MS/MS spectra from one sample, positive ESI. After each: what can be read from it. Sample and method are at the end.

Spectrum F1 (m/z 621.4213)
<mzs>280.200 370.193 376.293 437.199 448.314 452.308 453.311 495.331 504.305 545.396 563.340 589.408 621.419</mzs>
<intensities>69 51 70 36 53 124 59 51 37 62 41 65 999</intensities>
<assignment>"" "C15H29N3NaO6+" "" "C18H30N4NaO7+" "" "" "" "" "C25H43N3NaO6+" "" "C27H48N4NaO7+" "" "C31H58N4NaO7+ precursor"</assignment>
Call: [M+Na]+ of C31H58N4O7; a weak lead is CCC(C)C(C(CC(=O)N1CCCC1C(OC)C(C)C(=O)O)OC)N(C)C(=O)C(NC(=O)C(C(C)C)N(C)C)C(C)C or something close to it. This ion alone may not settle the call. Confidence 0.55. Retention 3.8 min.

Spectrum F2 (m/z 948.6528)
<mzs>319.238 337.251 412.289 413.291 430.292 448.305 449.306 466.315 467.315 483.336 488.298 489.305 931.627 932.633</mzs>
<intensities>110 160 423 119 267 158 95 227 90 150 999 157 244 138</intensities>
<assignment>"C19H31N2O2+" "" "" "" "" "" "" "" "" "" "" "" "C52H87N2O12+" ""</assignment>
Call: Tentative composition C52H90N3O12+. This ion alone may not settle the call. Confidence 0.78. Retention 4.1 min.

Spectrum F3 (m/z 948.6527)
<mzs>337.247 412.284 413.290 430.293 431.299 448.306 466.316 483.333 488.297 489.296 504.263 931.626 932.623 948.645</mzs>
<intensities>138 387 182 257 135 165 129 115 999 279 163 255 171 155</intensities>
<assignment>"C19H33N2O3+" "" "" "" "" "" "" "" "" "" "" "C52H87N2O12+" "C51H86N3O12+" "C52H90N3O12+ precursor"</assignment>
Call: [2M+NH4]+ of C26H43NO6; a weak lead is glycocholic acid, CC(CCC(=O)NCC(=O)O)C1CCC2C3C(O)CC4CC(O)CCC4(C)C3CC(O)C12C or something close to it. This ion alone may not settle the call. Confidence 0.50. Retention 4.1 min.

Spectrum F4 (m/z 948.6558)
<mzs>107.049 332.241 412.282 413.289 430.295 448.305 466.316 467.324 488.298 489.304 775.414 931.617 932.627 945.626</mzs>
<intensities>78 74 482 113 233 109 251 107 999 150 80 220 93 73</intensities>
<assignment>"C7H7O+" "C17H34NO5+" "" "" "" "" "" "" "" "" "" "C52H87N2O12+" "C51H86N3O12+" ""</assignment>
Call: [2M+NH4]+ of C26H43NO6; probably glycocholic acid, CC(CCC(=O)NCC(=O)O)C1CCC2C3C(O)CC4CC(O)CCC4(C)C3CC(O)C12C or a near isomer. This ion alone may not settle the call. Confidence 0.73. Retention 4.2 min.

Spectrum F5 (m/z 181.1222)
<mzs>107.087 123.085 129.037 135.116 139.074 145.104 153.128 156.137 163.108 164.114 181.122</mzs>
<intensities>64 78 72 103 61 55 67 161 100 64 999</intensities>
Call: The ion is C11H17O2+. Retention 4.3 min.

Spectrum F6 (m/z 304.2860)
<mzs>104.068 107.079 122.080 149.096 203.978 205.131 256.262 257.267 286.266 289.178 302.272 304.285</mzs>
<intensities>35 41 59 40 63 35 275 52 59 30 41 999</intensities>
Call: The ion is C17H38NO3+. This scan alone may not settle the call. Retention 4.7 min.

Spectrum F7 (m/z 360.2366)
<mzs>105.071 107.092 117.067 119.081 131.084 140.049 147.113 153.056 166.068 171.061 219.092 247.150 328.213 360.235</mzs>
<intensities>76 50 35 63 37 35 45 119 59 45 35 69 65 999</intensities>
<assignment>"C8H9+" "" "" "" "C10H11+" "C10H6N+" "" "" "C9H12NS+" "" "" "C16H23S+" "C21H30NS+" "C22H34NOS+ precursor"</assignment>
Call: [M+H]+ of C22H33NOS; a weak lead is Curacin D, C=CCC(CCC=CC=CCCC=CC1CSC(C2CC2C)=N1)OC or something close to it. Confidence 0.67. Retention 6.0 min.
Chance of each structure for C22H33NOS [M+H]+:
Curacin D, C=CCC(CCC=CC=CCCC=CC1CSC(C2CC2C)=N1)OC, p=0.67
none of these, p=0.33

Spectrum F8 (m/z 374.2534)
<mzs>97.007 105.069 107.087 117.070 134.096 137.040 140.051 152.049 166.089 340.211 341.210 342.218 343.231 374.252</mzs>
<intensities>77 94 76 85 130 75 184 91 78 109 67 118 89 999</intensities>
<assignment>"" "C8H9+" "C8H11+" "C9H9+" "C9H12N+" "" "C10H6N+" "C11H6N+" "" "C22H30NS+" "" "" "" "C23H36NOS+ precursor"</assignment>
Call: Likely formula C23H35NOS ([M+H]+, ion C23H36NOS+). Confidence 0.89. Retention 6.5 min.
Chance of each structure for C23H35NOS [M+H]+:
Curacin A, C=CCC(CCC(C)=CC=CCCC=CC1CSC(C2CC2C)=N1)OC, p=0.47
C=CCCC1=NC(C=CCCC=CC=C(C)CCC(CC=C)OC)CS1, p=0.18
CCCC(CCC(C)=CC=CCCC=Cc1csc(C2CC2C)n1)OC, p=0.07
none of these, p=0.28

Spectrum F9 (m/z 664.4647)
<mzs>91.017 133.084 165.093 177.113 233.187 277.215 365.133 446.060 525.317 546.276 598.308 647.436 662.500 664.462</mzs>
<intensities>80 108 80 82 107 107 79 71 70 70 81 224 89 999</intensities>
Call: The ion is C34H66NO11+. This scan alone may not settle the call. Retention 6.8 min.

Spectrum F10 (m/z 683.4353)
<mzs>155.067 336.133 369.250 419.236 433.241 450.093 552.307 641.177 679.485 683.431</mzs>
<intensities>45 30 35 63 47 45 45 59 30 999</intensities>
<assignment>"C6H12NaO3+" "" "C17H37O8+" "C22H36NaO6+" "" "" "" "" "" "C35H64NaO11+ precursor"</assignment>
Call: Tentatively CCCCCCCCCc1ccc(OCCOCCOCCOCCOCCOCCOCCOCCOCCOCCO)cc1 (C35H64O11, [M+Na]+). This ion alone may not settle the call. Confidence 0.52. Retention 7.5 min.

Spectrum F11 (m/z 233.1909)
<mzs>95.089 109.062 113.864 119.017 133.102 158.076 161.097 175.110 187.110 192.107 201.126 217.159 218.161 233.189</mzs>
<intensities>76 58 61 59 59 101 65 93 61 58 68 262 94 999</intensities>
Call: The ion is C16H25O+. This scan alone may not settle the call. Retention 7.9 min.

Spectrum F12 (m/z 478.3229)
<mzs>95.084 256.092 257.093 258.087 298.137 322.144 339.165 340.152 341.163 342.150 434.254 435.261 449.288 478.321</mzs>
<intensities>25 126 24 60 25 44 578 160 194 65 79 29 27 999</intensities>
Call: Tentative composition C33H40N3+. This scan alone may not settle the call. Some main peaks are unassigned, so the spectrum may be mixed. Retention 8.1 min.

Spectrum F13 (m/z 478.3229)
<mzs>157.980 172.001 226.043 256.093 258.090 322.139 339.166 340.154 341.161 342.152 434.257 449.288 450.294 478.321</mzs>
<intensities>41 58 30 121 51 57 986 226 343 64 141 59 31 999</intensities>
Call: Tentative composition C33H40N3+. This scan alone may not settle the call. Some main peaks are unassigned, so the spectrum may be mixed. Retention 8.1 min.

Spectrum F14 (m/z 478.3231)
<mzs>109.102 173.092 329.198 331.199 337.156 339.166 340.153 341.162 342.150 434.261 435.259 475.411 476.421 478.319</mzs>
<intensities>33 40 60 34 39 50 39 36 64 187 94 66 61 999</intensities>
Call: Tentative composition C33H40N3+. Retention 8.2 min.

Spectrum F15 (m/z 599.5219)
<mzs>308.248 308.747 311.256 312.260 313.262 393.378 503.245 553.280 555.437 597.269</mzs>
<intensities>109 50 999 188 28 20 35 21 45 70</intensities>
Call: Tentative composition C34H72NaO6+. Confidence 0.66. Retention 8.6 min.

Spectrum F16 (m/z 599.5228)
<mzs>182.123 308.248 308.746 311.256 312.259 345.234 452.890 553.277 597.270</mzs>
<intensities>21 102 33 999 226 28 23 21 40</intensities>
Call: Tentative composition C34H72NaO6+. Confidence 0.66. Retention 8.6 min.

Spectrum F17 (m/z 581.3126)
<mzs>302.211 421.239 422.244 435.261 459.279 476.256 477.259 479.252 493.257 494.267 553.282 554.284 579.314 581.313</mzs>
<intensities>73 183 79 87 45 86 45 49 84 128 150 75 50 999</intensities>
<assignment>"" "" "" "C27H35N2O3+" "" "" "C32H33N2O2+" "" "C31H33N4O2+" "C33H36NO3+" "C33H37N4O4+" "" "" "C35H41N4O4+ precursor"</assignment>
Call: Likely formula C35H40N4O4 ([M+H]+, ion C35H41N4O4+). Confidence 0.76. Retention 8.7 min.

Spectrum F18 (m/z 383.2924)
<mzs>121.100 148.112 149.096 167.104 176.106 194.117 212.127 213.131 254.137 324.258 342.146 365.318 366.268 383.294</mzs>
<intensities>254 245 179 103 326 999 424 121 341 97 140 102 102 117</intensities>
<assignment>"C9H13+" "C10H14N+" "C10H13O+" "C5H15N2O4+" "C11H14NO+" "C11H16NO2+" "C11H18NO3+" "" "C13H20NO4+" "" "" "" "C21H36NO4+" "C21H39N2O4+ precursor"</assignment>
Call: Tentative composition C21H39N2O4+. Confidence 0.78. Retention 8.9 min.

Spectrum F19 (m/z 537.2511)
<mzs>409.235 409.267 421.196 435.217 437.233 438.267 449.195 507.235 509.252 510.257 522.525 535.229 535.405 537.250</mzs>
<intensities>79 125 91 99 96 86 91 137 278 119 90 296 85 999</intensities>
<assignment>"" "C29H33N2+" "" "C28H27N4O+" "C28H29N4O+" "" "C28H25N4O2+" "C31H31N4O3+" "C31H33N4O3+" "" "" "" "" "C32H33N4O4+ precursor"</assignment>
Call: Tentative composition C32H33N4O4+. This scan alone may not settle the call. Confidence 0.69. Retention 9.2 min.

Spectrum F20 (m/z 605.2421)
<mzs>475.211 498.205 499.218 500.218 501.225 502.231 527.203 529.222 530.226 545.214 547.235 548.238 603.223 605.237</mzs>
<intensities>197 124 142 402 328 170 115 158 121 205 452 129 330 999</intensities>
<assignment>"" "" "" "" "" "" "C33H27N4O3+" "C33H29N4O3+" "" "C33H29N4O4+" "C33H31N4O4+" "" "" "C35H33N4O6+ precursor"</assignment>
Call: Tentative composition C35H33N4O6+. Confidence 0.70. Retention 9.6 min.

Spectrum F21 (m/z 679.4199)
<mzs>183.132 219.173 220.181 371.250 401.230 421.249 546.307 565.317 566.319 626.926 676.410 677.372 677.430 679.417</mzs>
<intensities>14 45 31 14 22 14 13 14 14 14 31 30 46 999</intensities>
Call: The ion is C39H60NaO8+. This ion alone may not settle the call. Retention 9.7 min.

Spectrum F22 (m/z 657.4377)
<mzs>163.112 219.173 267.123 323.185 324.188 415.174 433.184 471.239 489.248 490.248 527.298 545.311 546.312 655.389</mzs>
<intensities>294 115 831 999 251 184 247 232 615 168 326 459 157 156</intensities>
<assignment>"C11H15O+" "C15H23O+" "C14H19O5+" "C18H27O5+" "" "C23H27O7+" "C23H29O8+" "C27H35O7+" "C27H37O8+" "" "C31H43O7+" "C31H45O8+" "" ""</assignment>
Call: Tentatively CC(C)(C)c1cc(CCC(=O)OCC(CO)(CO)COC(=O)CCc2cc(C(C)(C)C)c(O)c(C(C)(C)C)c2)cc(C(C)(C)C)c1O (C39H60O8, [M+H]+). Confidence 0.58. Retention 9.7 min.
Chance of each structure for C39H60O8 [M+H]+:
CC(C)(C)c1cc(CCC(=O)OCC(CO)(CO)COC(=O)CCc2cc(C(C)(C)C)c(O)c(C(C)(C)C)c2)cc(C(C)(C)C)c1O, p=0.58
CC(C)(C)c1cc(CCC(=O)OCC(C)(COC(=O)CCc2cc(C(C)(C)C)c(O)c(C(C)(C)C)c2)C(O)O)cc(C(C)(C)C)c1O, p=0.04
none of these, p=0.38

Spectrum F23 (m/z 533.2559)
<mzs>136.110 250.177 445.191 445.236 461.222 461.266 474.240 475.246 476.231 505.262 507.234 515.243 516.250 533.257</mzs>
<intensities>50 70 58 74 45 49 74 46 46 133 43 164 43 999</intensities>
<assignment>"" "" "C30H25N2O2+" "C30H29N4+" "C31H29N2O2+" "C31H33N4+" "" "C31H31N4O+" "C31H30N3O2+" "C32H33N4O2+" "C31H31N4O3+" "C33H31N4O2+" "" "C33H33N4O3+ precursor"</assignment>
Call: Likely formula C33H32N4O3 ([M+H]+, ion C33H33N4O3+). This scan alone may not settle the call. Confidence 0.72. Retention 10.2 min.

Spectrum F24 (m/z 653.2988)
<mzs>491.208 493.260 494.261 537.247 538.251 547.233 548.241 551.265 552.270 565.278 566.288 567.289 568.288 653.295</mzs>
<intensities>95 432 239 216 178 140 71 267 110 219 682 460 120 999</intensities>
<assignment>"" "" "" "C32H33N4O4+" "" "C33H31N4O4+" "" "C33H35N4O4+" "" "C34H37N4O4+" "" "C35H39N2O5+" "" "C37H41N4O7+ precursor"</assignment>
Call: Tentative composition C37H41N4O7+. This scan alone may not settle the call. Confidence 0.73. Retention 10.4 min.

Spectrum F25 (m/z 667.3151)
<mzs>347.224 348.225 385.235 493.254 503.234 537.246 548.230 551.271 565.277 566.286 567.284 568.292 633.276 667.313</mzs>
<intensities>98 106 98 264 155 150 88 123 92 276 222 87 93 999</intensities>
<assignment>"" "" "" "" "" "C32H33N4O4+" "C37H30N3O2+" "" "C34H37N4O4+" "" "" "" "C37H37N4O6+" "C38H43N4O7+ precursor"</assignment>
Call: Likely formula C38H42N4O7 ([M+H]+, ion C38H43N4O7+). This scan alone may not settle the call. Confidence 0.73. Retention 10.6 min.

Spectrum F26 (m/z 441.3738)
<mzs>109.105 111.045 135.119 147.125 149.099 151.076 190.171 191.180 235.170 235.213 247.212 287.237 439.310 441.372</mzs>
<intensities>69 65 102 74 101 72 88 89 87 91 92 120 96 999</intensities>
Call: Tentative composition C30H49O2+. Retention 10.8 min.

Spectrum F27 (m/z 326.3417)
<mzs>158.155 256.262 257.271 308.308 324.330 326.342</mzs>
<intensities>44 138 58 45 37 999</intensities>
<assignment>"C9H20NO+" "C16H34NO+" "" "" "" "C21H44NO+ precursor"</assignment>
Call: [M+H]+ of C21H43NO; probably amylamine-C16:0, CCCCCCCCCCCCCCCC(=O)NCCCCC or a near isomer. Confidence 0.79. Retention 11.0 min.
Chance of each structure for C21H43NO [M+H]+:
amylamine-C16:0, CCCCCCCCCCCCCCCC(=O)NCCCCC, p=0.30
N-dodecylnonanamide, CCCCCCCCCCCCNC(=O)CCCCCCCC, p=0.09
N-(3-methylbutyl)hexadecanamide, CCCCCCCCCCCCCCCC(=O)NCCC(C)C, p=0.09
none of these, p=0.52

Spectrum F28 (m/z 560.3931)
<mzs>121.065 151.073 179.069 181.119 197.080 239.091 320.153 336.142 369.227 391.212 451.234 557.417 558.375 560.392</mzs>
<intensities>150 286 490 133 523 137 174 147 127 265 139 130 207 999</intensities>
<assignment>"C8H9O+" "C7H12NaO2+" "" "C9H18NaO2+" "" "" "" "C15H23NNaO6+" "" "C20H32NaO6+" "" "" "" "C31H55NNaO6+ precursor"</assignment>
Call: Tentative composition C31H55NNaO6+. Confidence 0.59. Retention 11.1 min.

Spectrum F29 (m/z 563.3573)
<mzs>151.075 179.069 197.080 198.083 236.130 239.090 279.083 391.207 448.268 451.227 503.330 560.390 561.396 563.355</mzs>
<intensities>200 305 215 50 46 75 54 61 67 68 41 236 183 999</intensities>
<assignment>"" "" "" "" "" "" "" "C20H32NaO6+" "" "C22H36NaO8+" "C28H48NaO6+" "" "" "C30H52NaO8+ precursor"</assignment>
Call: Tentative composition C30H52NaO8+. Confidence 0.63. Retention 11.1 min.

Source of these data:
Source: Cyanobacteria
Mass spectrometer: maXis
Preparation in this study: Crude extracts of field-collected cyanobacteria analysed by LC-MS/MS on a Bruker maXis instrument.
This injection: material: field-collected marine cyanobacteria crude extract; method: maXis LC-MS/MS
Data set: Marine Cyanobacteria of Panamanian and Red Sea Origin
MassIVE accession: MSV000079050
